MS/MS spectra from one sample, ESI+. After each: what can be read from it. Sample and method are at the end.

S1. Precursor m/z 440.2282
405.1954  100; 373.1649  83 = C21H25O6+ loss of CH9NO2; 345.1703  80 = C20H25O5+ loss of C2H9NO3; 391.1765  63 = C21H27O7+ loss of CH7NO; 327.1592  57 = C20H23O4+ loss of C2H11NO4; 313.1431  54 = C19H21O4+ loss of C3H13NO4; 285.1483  51; 359.1859  50 = C21H27O5+ loss of CH7NO3; 391.1370  49; 299.1641  44 = C19H23O3+ loss of C3H11NO5; 387.1817  43 = C22H27O6+ loss of 2 H2O + NH3; 345.1326  43 = C19H21O6+ loss of C3H13NO2; 363.1810  41 = C20H27O6+ loss of C2H7NO2; 363.1434  40 = C19H23O7+ loss of C3H11NO; 267.1380  39; 331.1538  39 = C19H23O5+ loss of C3H11NO3; 271.1329  39; 423.2122  39; 423.1631  38; 299.1281  35; 377.1549  35; 405.1514  34; 355.1540  34 = C21H23O5+ loss of CH11NO3; 303.1587  34 = C18H23O4+ loss of C4H11NO4; 285.1124  33; 317.1380  33; 331.1170  32; 377.2014  31; 295.1324  30 = C19H19O3+ loss of C3H15NO5; 253.1231  30; 359.1483  30 = C20H23O6+ loss of C2H11NO2; 303.1226  29; 239.1072  29 = C16H15O2+; 243.1021  28; 225.1287  28; 229.1224  28 = C15H17O2+
Interpretation: Likely formula C22H30O8 ([M+NH4]+, ion C22H34NO8+). Elutes at 455 s.

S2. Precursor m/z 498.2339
463.1950  100 = C24H31O9+ loss of H2O + NH3; 371.1491  95 = C21H23O6+ loss of C3H13NO4; 449.1809  79 = C23H29O9+ loss of CH7NO; 325.1436  78; 431.1645  78; 403.1764  74 = C22H27O7+ loss of C2H9NO3; 385.1633  69 = C22H25O6+ loss of C2H11NO4; 353.1381  65 = C21H21O5+ loss of C3H15NO5; 343.1544  61; 445.1764  54; 357.1700  54 = C21H25O5+ loss of C3H11NO5; 311.1278  52; 481.2109  52; 389.1605  51 = C21H25O7+ loss of C3H11NO3; 329.1379  50; 435.2065  50; 283.1325  47; 339.1597  42 = C21H23O4+ loss of C3H13NO6; 421.1854  41 = C22H29O8+ loss of C2H7NO2; 361.1643  41 = C20H25O6+ loss of C4H11NO4; 297.1115  40; 271.1331  40 = C17H19O3+; 241.1227  40 = C16H17O2+; 353.1759  40 = C22H25O4+ loss of C2H11NO6; 297.1481  40; 375.1407  38; 109.0651  37 = C7H9O+; 163.0758  37 = C10H11O2+; 269.1198  37 = C20H15N+•; 167.0702  37 = C9H11O3+; 157.1013  35 = C12H13+; 339.1229  35; 431.2122  35; 255.1380  35 = C17H19O2+; 399.1432  34 = C22H23O7+ loss of C2H13NO3; 185.0963  34 = C13H13O+
Interpretation: Ion formula probably C24H36NO10+. Elutes at 458 s.

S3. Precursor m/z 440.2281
405.1955  100; 345.1703  77 = C20H25O5+ loss of C2H9NO3; 373.1653  74 = C21H25O6+ loss of CH9NO2; 391.1768  64 = C21H27O7+ loss of CH7NO; 327.1595  54 = C20H23O4+ loss of C2H11NO4; 345.1328  48 = C19H21O6+ loss of C3H13NO2; 391.1371  47; 285.1486  46; 423.2124  44; 313.1432  43 = C19H21O4+ loss of C3H13NO4; 387.1787  42 = C22H27O6+ loss of 2 H2O + NH3; 331.1544  42 = C19H23O5+ loss of C3H11NO3; 423.1629  42; 299.1644  40 = C19H23O3+ loss of C3H11NO5; 355.1544  39 = C21H23O5+ loss of CH11NO3; 363.1433  39 = C19H23O7+ loss of C3H11NO; 359.1856  39 = C21H27O5+ loss of CH7NO3; 285.1122  37; 267.1378  37; 405.1516  36; 363.1814  36 = C20H27O6+ loss of C2H7NO2; 299.1278  34; 303.1229  32; 377.2011  32; 373.1267  29; 331.1165  29; 377.1544  28; 303.1592  28 = C18H23O4+ loss of C4H11NO4; 257.1174  28; 271.1332  28; 317.1383  28; 317.1750  27 = C19H25O4+ loss of C3H9NO4; 225.1284  26 = C16H17O+; 313.1068  26; 327.1224  25 = C19H19O5+ loss of C3H15NO3; 229.1228  25 = C15H17O2+
Interpretation: Likely formula C22H30O8 ([M+NH4]+, ion C22H34NO8+). Elutes at 449 s.

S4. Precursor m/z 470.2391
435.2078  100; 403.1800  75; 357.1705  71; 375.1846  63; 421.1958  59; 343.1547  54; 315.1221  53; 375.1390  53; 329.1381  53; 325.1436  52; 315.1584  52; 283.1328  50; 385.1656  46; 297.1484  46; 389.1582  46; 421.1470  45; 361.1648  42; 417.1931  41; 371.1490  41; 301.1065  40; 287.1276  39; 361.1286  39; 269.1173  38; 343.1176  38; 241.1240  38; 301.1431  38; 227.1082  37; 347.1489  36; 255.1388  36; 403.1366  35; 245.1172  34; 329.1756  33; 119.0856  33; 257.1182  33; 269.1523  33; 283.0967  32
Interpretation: Likely formula C23H32O9 ([M+NH4]+, ion C23H36NO9+). Elutes at 456 s.

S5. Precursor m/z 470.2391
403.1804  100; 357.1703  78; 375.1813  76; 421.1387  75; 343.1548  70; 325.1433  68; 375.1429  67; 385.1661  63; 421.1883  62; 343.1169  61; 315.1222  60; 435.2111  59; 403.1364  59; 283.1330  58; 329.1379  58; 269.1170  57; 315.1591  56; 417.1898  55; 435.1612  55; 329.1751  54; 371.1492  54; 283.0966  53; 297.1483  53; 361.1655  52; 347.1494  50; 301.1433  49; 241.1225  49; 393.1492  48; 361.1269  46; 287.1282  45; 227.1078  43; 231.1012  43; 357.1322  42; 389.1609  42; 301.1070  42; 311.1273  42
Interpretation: Ion formula C23H36NO9+; adduct and structure open. Elutes at 450 s.

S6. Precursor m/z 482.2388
446.2916  100; 415.1772  93 = C23H27O7+ loss of CH9NO2; 447.2045  86; 433.1910  82; 387.1826  77; 464.3010  75; 355.1543  66 = C21H23O5+ loss of C3H13NO4; 369.1697  64 = C22H25O5+ loss of C2H11NO4; 327.1593  60; 465.2203  55; 309.1480  52; 327.1229  52; 373.1673  51; 341.1758  50 = C21H25O4+ loss of C3H11NO5; 313.1431  50; 267.1387  48; 397.1648  47 = C23H25O6+ loss of CH11NO3; 295.1328  46; 387.1366  46; 241.1230  45 = C16H17O2+; 337.1440  44 = C21H21O4+ loss of C3H15NO5; 225.1269  44 = C16H17O+; 405.1988  42 = C18H31NO9+•; 109.0649  42 = C7H9O+; 253.1240  41; 429.1883  40; 285.1115  39; 405.1527  38 = C21H25O8+ loss of C3H11NO; 419.2078  37 = C23H31O7+ loss of CH5NO2; 341.1383  37; 119.0856  36 = C9H11+; 121.1012  36 = C9H13+; 345.1703  36 = C20H25O5+ loss of C4H11NO4; 161.0960  35 = C11H13O+; 187.1118  35 = C13H15O+; 121.0650  35 = C8H9O+
Interpretation: Ion formula C24H36NO9+; adduct and structure open. A better scan would help confirm this. Elutes at 458 s.

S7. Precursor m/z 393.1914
315.1586  100 = C19H23O4+ loss of C2H6O3; 255.1382  82 = C17H19O2+ loss of C4H10O5; 393.1924  79 = precursor; 343.1542  79 = C20H23O5+ loss of CH6O2; 297.1485  74 = C19H21O3+ loss of C2H8O4; 301.1437  72 = C18H21O4+ loss of C3H8O3; 241.1226  70 = C16H17O2+ loss of C5H12O5; 375.1811  68 = C21H27O6+ loss of H2O; 361.1657  66 = C20H25O6+ loss of CH4O; 283.1331  61 = C18H19O3+ loss of C3H10O4; 213.1275  57 = C15H17O+ loss of C6H12O6; 255.1010  55; 227.1066  53 = C15H15O2+ loss of C6H14O5; 269.1533  52 = C18H21O2+ loss of C3H8O5; 173.0962  52 = C12H13O+; 273.1465  51; 301.1068  50; 287.1641  49 = C18H23O3+ loss of C3H6O4; 237.1280  49; 199.1117  48 = C14H15O+ loss of C7H14O6; 287.1282  48 = C17H19O4+ loss of C4H10O3; 333.1700  47 = C19H25O5+ loss of C2H4O2; 157.1016  46 = C12H13+; 171.1168  45 = C13H15+; 273.1155  44; 269.1173  42; 357.1700  41 = C21H25O5+ loss of 2 H2O; 213.0916  41 = C14H13O2+ loss of C7H16O5; 329.1756  41 = C20H25O4+ loss of CH2O2 + H2O; 185.0961  41 = C13H13O+; 229.1231  40 = C15H17O2+ loss of C6H12O5; 203.1061  38 = C13H15O2+ loss of C8H14O5; 183.1169  38 = C14H15+; 347.1872  38; 315.1223  38 = C18H19O5+ loss of C3H10O2; 259.1330  38 = C16H19O3+ loss of C5H10O4
Interpretation: Likely formula C21H28O7 ([M+H]+, ion C21H29O7+). Elutes at 452 s.

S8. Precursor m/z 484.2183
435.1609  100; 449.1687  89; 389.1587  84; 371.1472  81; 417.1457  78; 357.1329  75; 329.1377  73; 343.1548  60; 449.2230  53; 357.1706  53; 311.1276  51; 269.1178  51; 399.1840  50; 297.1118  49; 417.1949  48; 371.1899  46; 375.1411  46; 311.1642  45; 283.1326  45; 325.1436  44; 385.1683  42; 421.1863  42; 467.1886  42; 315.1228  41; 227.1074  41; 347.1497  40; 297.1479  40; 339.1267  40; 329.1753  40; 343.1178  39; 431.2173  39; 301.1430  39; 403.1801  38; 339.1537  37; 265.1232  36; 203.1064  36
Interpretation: Ion formula C23H34NO10+; adduct and structure open. A better scan would help confirm this. Elutes at 447 s.

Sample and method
Source given for the study: environmental samples
Acquired on: Q Exactive
Method: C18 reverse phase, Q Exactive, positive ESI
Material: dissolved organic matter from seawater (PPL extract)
Extract: solid phase extraction (PPL), methanol
Project: Lab ETNP 2017 and 2018
Repository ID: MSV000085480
